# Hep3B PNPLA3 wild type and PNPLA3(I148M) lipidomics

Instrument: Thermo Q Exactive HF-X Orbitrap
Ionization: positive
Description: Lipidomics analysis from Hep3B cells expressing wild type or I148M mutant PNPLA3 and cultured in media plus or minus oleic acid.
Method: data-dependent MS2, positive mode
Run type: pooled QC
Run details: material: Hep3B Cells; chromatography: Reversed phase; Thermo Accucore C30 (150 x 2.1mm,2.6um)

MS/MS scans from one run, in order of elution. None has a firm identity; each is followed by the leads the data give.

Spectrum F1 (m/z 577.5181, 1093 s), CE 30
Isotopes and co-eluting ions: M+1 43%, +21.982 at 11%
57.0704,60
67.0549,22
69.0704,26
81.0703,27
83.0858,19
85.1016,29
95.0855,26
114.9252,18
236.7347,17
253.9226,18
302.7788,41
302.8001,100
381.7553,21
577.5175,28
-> Tentative composition C37H69O4+. This spectrum alone may not be enough to confirm it.

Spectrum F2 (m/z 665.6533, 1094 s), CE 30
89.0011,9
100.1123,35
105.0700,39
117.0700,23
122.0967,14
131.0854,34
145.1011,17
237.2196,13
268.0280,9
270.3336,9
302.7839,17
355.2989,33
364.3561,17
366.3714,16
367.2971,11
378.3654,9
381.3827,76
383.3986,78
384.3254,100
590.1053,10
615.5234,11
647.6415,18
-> Not annotated. The spectrum may be mixed.

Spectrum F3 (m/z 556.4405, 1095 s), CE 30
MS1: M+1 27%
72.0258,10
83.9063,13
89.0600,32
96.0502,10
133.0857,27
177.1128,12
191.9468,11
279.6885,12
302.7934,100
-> Likely formula C28H58O9 ([M+NH4]+, ion C28H62NO9+). Some main peaks are unassigned, so the spectrum may be mixed.
